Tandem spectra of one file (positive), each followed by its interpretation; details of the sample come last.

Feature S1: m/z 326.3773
1) 326.3777/10000 C22H48N+ (precursor)
2) 186.2220/1924 C12H28N+
3) 184.2129/425
Result: [M]+ of C22H48N; probably Didecyl-dimethylammonium, CCCCCCCCCC[N+](C)(C)CCCCCCCCCC or a near isomer. This scan alone may not settle the call. RT = 482 s.
Candidates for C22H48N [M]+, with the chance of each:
  Didecyl-dimethylammonium, CCCCCCCCCC[N+](C)(C)CCCCCCCCCC (0.84)
  none of these (0.16)

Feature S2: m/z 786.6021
1) 786.5981/988 C44H85NO8P+ (precursor)
2) 784.2143/331
3) 783.8817/826
4) 783.5513/1210
5) 783.2141/1403
6) 782.8806/1138
7) 606.5569/2468
8) 605.5524/9302 C39H73O4+
9) 352.2858/745 C21H38NO3+
10) 339.2892/442 C21H39O3+
11) 267.2687/327
12) 265.2524/601 C18H33O+
13) 185.0782/434
14) 184.0728/10000 C5H15NO4P+
Result: A weak lead: PC 36:2, C44H85NO8P, [M]+. RT = 577 s

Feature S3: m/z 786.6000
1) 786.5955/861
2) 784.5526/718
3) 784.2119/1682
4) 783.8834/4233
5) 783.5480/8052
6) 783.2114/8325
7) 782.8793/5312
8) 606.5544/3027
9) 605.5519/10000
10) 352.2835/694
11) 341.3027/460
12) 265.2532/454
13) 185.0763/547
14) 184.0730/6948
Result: A weak lead: PC 36:2, C44H85NO8P, [M]+. Some main peaks are unassigned, so the spectrum may be mixed. RT = 606 s

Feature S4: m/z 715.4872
1) 715.4963/3152 C37H73NaO9P+ (precursor)
2) 713.4588/1091
3) 696.5888/1077
4) 521.4975/948
5) 299.2570/1405 C18H35O3+
6) 279.2701/1013 C19H35O+
7) 196.0032/877
8) 195.0034/10000 C3H9NaO6P+
9) 192.0021/942
10) 184.0723/1213 C9H12O4+•
11) 176.9946/1355
12) 161.1335/1105 C12H17+
13) 97.1015/742 C7H13+
14) 95.0863/742 C7H11+
Result: Likely formula C37H73O9P ([M+Na]+, ion C37H73NaO9P+). RT = 608 s

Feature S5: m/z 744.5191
1) 744.5167/10000 C40H75NO9P+ (precursor)
2) 742.5206/231
3) 741.5990/246
4) 741.5245/504
5) 488.2781/764 C24H43NO7P+
6) 433.2298/447
7) 341.2869/222
8) 313.2697/224
9) 195.0023/1635
10) 185.0750/501
11) 184.0729/6665 C5H15NO4P+
12) 176.9931/243
13) 173.1495/271
14) 148.0037/621
Result: Tentative composition C40H75NO9P+. RT = 615 s

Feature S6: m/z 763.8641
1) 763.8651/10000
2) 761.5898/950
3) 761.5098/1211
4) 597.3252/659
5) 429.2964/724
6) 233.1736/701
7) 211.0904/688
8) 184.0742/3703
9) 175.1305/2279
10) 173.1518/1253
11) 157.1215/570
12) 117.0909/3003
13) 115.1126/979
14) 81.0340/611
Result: By mass alone: 115.1126 C7H15O+. RT = 649 s

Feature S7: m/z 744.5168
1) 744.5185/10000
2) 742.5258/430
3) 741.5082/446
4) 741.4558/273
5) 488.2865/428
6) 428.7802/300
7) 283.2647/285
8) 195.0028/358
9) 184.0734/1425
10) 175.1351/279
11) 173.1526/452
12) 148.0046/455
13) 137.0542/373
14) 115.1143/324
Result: Likely the lipid PC 32:3;O (C40H74NO9P, [M+H]+). RT = 653 s

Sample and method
Source: Homo sapiens
Instrument: maXis
Preparation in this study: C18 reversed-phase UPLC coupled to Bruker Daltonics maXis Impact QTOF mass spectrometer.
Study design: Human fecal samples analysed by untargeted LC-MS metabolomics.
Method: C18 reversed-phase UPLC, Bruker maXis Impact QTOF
Material: feces
Dataset: ONR - Human- QTOF
MassIVE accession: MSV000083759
